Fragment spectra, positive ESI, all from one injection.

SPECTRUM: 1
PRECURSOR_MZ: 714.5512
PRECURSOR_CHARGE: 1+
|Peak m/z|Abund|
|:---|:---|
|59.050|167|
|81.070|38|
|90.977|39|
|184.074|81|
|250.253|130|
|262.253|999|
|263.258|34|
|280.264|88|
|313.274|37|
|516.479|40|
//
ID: Likely the lipid HexCer 34:2;O3 (C40H75NO9, [M+H]+). Confidence 0.72. tR 2937 s.
Assigned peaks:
- 59.050 C3H7O+
- 250.253 C17H32N+
- 262.253 C18H32N+
- 280.264 C18H34NO+
- 516.479 C34H62NO2+ loss of C6H14O7

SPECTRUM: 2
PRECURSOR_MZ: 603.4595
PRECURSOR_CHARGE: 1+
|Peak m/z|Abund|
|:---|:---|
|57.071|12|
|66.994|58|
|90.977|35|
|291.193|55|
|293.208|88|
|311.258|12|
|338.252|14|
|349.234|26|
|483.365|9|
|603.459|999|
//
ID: Tentative composition C35H64NaO6+. tR 2938 s.

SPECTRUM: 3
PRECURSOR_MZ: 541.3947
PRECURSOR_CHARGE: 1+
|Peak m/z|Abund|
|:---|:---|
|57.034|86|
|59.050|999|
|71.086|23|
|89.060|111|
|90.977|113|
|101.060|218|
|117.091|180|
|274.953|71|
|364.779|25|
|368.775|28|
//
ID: Tentatively PPG (9), CC(O)COC(C)COC(C)COC(C)COC(C)COC(C)COC(C)COC(C)COC(C)CO (C27H56O10, [M+H]+). Class: Organooxygen compounds. Confidence 0.62. tR 2938 s.
Possible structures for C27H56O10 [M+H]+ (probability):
- PPG (9), CC(O)COC(C)COC(C)COC(C)COC(C)COC(C)COC(C)COC(C)COC(C)CO (0.62)
- not listed (0.38)
Assigned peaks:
- 57.034 C3H5O+
- 59.050 C3H7O+
- 89.060 C4H9O2+
- 101.060 C5H9O2+
- 117.091 C6H13O2+

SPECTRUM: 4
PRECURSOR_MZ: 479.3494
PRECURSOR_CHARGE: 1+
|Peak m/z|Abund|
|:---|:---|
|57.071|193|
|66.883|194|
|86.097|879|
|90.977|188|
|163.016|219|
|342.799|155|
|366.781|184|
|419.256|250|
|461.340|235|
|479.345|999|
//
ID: Neutral losses: H2O to 461.340. Small ions: 86.097 C5H12N+, 57.071 C4H9+. tR 2939 s.

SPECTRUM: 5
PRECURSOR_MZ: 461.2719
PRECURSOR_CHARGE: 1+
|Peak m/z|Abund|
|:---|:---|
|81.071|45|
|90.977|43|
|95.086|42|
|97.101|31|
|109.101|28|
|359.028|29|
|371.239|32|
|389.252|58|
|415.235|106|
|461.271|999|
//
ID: Small ions: 109.101 C8H13+, 97.101 C7H13+, 95.086 C7H11+, 81.071 C6H9+. tR 2939 s.

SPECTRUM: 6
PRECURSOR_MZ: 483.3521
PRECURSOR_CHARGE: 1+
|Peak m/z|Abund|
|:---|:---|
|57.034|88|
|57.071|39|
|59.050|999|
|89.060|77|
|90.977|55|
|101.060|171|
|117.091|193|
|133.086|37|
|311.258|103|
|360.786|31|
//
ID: [M+H]+ of C24H50O9; probably PPG (8), CC(O)COC(C)COC(C)COC(C)COC(C)COC(C)COC(C)COC(C)CO or a near isomer. Class: Organooxygen compounds. Confidence 0.81. tR 2939 s.
Possible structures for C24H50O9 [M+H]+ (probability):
- PPG (8), CC(O)COC(C)COC(C)COC(C)COC(C)COC(C)COC(C)COC(C)CO (0.23)
- CC(O)COC(C)COC(C)COC(C)COCC(C)OCC(C)OCC(C)OCC(C)O (0.13)
- not listed (0.64)
Assigned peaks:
- 57.034 C3H5O+
- 59.050 C3H7O+
- 89.060 C4H9O2+
- 101.060 C5H9O2+
- 117.091 C6H13O2+

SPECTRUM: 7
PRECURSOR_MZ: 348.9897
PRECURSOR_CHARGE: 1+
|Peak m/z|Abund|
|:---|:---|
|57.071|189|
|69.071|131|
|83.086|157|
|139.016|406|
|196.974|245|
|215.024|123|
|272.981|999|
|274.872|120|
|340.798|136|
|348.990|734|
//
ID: Ion formula C9H18Cl3NaO4P+; adduct and structure open. tR 2939 s.

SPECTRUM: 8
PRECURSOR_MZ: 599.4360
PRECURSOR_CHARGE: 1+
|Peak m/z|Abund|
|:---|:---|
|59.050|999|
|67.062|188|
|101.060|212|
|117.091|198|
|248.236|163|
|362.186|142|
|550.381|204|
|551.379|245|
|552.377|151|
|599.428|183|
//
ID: [M+H]+ of C30H62O11; probably PPG (10), CC(O)COC(C)COC(C)COC(C)COC(C)COC(C)COC(C)COC(C)COC(C)COC(C)CO or a near isomer. Class: Organooxygen compounds. Confidence 0.82. tR 2941 s.
Possible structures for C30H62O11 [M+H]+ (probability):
- PPG (10), CC(O)COC(C)COC(C)COC(C)COC(C)COC(C)COC(C)COC(C)COC(C)COC(C)CO (0.26)
- CC(O)COC(C)COC(C)COC(C)COC(C)COCC(C)OCC(C)OCC(C)OCC(C)OCC(C)O (0.03)
- not listed (0.71)
Assigned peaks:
- 59.050 C3H7O+
- 101.060 C5H9O2+
- 117.091 C6H13O2+
- 551.379 C28H55O10+ loss of C2H8O

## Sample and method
Source: Bathymodiolus azoricus
Acquired on: Q Exactive
Study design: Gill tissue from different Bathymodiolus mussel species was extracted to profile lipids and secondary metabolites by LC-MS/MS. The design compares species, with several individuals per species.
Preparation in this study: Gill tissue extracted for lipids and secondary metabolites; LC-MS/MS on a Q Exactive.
Material: gill tissue
Study: Bathymodiolus comp
Keywords: metabolomics
